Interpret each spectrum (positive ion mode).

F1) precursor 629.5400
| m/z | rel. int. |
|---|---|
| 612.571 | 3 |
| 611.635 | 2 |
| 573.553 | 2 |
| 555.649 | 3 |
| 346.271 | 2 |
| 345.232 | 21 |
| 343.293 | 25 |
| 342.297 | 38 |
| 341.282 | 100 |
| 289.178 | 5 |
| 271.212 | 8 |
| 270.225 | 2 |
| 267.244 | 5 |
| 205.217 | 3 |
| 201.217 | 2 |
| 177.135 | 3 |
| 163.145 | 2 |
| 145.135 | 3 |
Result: Formula candidates: C36H73N2O6+ 0.20. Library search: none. tR 79.3 min.

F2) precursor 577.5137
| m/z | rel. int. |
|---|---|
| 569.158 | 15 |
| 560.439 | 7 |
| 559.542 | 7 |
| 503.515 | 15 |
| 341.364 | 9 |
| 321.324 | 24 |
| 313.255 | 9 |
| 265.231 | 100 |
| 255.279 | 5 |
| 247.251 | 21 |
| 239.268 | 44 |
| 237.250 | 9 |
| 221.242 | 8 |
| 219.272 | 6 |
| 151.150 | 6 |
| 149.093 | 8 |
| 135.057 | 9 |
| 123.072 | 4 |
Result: Losses from the precursor: C2H2O3 to 503.515. The ion is C37H69O4+. A better scan would help confirm this. tR 79.1 min.

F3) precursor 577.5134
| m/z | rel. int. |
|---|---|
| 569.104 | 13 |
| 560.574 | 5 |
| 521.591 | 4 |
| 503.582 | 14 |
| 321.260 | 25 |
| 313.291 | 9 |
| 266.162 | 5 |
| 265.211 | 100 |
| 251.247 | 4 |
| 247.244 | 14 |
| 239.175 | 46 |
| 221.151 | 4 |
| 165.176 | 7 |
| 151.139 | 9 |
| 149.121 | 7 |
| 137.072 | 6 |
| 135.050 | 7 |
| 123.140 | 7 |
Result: Best ion formula, uncertain: C37H69O4+. A better scan would help confirm this. tR 80.2 min.

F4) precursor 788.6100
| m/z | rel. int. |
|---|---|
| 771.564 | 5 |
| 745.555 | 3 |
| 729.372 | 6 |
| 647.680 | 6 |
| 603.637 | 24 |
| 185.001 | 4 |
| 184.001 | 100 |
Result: Best ion formula, uncertain: C44H87NO8P+. A better scan would help confirm this. tR 79.6 min.

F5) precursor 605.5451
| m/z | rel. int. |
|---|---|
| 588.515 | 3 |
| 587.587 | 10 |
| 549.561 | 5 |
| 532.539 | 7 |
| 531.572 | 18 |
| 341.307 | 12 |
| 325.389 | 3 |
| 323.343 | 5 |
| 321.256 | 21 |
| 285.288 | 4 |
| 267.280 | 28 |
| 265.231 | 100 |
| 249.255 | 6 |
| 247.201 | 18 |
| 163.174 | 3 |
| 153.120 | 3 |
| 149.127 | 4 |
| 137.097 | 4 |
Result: Fragment formulas: 321.256 C24H33+, 249.255 C18H33+. Best ion formula, uncertain: C39H73O4+. tR 81.2 min.

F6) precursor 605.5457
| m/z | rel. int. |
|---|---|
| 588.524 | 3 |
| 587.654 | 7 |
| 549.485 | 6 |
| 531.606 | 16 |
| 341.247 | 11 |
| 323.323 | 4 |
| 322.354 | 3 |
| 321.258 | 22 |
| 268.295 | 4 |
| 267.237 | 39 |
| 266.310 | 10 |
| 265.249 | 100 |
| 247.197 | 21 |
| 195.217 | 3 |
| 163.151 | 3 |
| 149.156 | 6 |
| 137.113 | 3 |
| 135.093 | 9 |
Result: Best ion formula, uncertain: C39H73O4+. tR 80.1 min.

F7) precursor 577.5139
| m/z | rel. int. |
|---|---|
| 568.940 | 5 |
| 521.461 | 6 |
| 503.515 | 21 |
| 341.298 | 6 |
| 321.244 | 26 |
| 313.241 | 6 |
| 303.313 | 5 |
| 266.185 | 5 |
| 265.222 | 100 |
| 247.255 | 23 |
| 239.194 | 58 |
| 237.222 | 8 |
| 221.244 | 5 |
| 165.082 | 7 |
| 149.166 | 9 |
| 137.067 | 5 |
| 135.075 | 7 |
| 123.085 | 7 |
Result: Losses from the precursor: C2H2O3 to 503.515. The ion is C37H69O4+. A better scan would help confirm this. tR 81.3 min.

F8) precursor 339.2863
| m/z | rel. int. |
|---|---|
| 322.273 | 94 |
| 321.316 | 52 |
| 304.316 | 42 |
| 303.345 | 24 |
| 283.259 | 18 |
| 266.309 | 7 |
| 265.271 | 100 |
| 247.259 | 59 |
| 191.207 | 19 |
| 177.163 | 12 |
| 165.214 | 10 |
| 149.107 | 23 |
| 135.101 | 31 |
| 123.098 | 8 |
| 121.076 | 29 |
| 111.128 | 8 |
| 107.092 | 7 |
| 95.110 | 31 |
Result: The ion is C21H39O3+. A better scan would help confirm this. Some main peaks are unassigned, so the spectrum may be mixed. tR 79.3 min.

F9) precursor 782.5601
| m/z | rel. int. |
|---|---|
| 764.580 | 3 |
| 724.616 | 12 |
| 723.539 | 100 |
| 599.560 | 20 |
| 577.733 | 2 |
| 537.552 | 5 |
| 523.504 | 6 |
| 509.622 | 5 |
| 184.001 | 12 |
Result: The ion is C42H82NNaO8P+. A better scan would help confirm this. tR 80.3 min.

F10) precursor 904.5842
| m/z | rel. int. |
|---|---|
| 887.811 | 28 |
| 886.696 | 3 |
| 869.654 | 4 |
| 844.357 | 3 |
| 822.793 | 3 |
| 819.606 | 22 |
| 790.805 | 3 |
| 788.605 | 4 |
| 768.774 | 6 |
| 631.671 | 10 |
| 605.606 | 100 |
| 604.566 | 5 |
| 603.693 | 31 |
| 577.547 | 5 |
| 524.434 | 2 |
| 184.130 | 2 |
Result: Best ion formula, uncertain: C47H87NO13P+. tR 81.7 min.

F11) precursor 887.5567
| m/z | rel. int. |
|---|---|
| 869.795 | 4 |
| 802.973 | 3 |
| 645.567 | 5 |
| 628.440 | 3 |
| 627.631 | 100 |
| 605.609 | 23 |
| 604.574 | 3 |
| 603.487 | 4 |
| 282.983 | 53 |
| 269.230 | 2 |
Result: Best ion formula, uncertain: C47H84O13P+. A better scan would help confirm this. Some main peaks are unassigned, so the spectrum may be mixed. tR 81.7 min.

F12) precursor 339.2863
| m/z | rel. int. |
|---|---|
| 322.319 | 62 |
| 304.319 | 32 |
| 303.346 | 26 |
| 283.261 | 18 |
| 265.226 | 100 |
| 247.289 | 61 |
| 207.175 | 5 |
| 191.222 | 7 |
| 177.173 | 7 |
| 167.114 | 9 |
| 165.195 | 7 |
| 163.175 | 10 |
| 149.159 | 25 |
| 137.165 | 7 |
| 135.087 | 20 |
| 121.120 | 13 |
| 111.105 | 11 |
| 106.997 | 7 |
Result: Best ion formula, uncertain: C21H39O3+. A better scan would help confirm this. Some main peaks are unassigned, so the spectrum may be mixed. tR 80.5 min.

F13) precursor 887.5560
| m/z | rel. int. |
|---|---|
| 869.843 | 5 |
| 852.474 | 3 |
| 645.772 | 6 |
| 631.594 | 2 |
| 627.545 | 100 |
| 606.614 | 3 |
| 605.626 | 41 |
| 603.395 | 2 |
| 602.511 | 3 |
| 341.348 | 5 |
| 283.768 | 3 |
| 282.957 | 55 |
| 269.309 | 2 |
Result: Best ion formula, uncertain: C47H84O13P+. This ion alone may not settle the call. tR 80.6 min.

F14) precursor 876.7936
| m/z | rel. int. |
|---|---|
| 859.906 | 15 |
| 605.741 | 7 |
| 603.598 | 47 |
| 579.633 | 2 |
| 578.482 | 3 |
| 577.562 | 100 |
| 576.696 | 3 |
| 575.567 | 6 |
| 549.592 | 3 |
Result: Best ion formula, uncertain: C55H106NO6+. A better scan would help confirm this. tR 78.9 min.

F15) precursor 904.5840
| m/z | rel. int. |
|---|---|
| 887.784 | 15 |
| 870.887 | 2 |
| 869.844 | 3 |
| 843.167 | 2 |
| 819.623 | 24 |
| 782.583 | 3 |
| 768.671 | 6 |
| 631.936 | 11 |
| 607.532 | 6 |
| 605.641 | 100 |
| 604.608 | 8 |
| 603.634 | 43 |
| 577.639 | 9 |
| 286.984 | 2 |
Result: Best ion formula, uncertain: C47H87NO13P+. tR 80.6 min.

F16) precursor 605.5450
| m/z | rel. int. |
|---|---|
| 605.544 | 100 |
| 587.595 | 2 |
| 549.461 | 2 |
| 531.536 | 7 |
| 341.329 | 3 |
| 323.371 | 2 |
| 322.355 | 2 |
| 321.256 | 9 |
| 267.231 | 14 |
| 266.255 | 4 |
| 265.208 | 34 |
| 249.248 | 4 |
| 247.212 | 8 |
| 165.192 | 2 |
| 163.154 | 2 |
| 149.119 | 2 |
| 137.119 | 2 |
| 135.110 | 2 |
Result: Best ion formula, uncertain: C39H73O4+. A better scan would help confirm this. tR 79.0 min.

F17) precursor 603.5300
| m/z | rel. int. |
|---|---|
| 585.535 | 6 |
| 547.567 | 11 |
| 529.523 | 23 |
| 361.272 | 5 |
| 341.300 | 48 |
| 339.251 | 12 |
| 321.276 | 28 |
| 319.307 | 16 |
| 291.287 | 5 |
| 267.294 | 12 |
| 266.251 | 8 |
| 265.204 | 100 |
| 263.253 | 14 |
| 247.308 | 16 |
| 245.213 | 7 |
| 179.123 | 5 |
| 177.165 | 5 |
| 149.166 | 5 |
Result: Peaks explained: 339.251 C20H35O4+, 321.276 C21H37O2+. Best ion formula, uncertain: C39H71O4+. tR 81.3 min.

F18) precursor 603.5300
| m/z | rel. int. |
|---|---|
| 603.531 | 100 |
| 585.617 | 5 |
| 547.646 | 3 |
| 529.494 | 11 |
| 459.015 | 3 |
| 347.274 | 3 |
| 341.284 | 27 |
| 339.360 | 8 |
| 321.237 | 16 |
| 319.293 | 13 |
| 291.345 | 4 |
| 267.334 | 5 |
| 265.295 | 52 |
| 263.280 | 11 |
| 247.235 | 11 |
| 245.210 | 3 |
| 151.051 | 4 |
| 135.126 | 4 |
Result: The ion is C39H71O4+. A better scan would help confirm this. Some main peaks are unassigned, so the spectrum may be mixed. tR 80.2 min.

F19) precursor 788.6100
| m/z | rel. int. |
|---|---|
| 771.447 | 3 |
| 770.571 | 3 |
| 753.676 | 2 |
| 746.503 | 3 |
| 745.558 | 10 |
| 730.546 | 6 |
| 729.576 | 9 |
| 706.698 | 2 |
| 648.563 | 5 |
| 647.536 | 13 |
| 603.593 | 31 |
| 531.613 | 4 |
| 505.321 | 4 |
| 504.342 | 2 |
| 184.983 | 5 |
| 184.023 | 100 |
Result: Tentatively the lipid PC 36:1 (C44H86NO8P, [M+H]+). A better scan would help confirm this. tR 80.6 min.

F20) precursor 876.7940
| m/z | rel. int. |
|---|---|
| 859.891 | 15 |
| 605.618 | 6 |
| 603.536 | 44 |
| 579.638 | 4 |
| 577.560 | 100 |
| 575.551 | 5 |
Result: The ion is C55H106NO6+. A better scan would help confirm this. tR 81.0 min.

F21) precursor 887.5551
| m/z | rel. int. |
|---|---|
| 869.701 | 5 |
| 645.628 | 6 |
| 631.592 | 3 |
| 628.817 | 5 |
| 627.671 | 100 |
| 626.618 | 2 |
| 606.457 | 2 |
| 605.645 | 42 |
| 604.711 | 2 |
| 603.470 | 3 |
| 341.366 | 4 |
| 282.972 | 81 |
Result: The ion is C45H85NaO13P+. A better scan would help confirm this. Some main peaks are unassigned, so the spectrum may be mixed. tR 79.5 min.

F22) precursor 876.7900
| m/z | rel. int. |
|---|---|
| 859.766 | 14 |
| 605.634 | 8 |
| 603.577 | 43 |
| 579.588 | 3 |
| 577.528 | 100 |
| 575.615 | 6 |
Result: Losses from the precursor: NH3 to 859.766. Best ion formula, uncertain: C55H106NO6+. A better scan would help confirm this. tR 80.0 min.

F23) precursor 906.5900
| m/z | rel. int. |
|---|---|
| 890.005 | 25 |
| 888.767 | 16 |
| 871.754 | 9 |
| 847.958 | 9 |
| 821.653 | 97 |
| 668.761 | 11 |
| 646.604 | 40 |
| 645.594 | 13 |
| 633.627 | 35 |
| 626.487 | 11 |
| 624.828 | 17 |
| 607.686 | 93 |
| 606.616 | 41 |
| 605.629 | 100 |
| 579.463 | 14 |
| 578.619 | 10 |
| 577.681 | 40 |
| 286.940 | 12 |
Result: Best ion formula, uncertain: C47H87NO13P+. The selected precursor is its M+2 isotope peak. tR 80.3 min.

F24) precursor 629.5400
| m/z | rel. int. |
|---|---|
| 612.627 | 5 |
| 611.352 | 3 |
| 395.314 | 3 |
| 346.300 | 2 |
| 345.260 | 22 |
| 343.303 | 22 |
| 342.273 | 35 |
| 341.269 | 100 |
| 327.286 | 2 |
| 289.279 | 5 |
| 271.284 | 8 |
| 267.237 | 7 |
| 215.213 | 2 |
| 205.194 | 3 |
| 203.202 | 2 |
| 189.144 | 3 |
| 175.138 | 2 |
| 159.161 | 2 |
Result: Formula candidates: C36H73N2O6+ 0.16. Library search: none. tR 80.4 min.

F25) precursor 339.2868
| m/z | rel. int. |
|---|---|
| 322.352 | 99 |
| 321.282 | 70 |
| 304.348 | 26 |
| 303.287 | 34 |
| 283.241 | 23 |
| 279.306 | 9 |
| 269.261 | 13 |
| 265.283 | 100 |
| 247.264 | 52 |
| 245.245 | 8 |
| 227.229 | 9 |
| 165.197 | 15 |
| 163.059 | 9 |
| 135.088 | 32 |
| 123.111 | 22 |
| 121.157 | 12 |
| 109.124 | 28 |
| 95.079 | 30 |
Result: Best ion formula, uncertain: C21H39O3+. Some main peaks are unassigned, so the spectrum may be mixed. tR 81.6 min.

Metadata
Organism or sample type: Homo sapiens
MS platform: LTQ Orbitrap Velos
Preparation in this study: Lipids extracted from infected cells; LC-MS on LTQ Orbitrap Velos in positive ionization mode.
Sample metadata: dose: MOI 5; method: lipidomics, positive ionization, LTQ Orbitrap Velos; treatment: mock infection; time: 36 h post-infection; strain: 2B4; material: cells
Data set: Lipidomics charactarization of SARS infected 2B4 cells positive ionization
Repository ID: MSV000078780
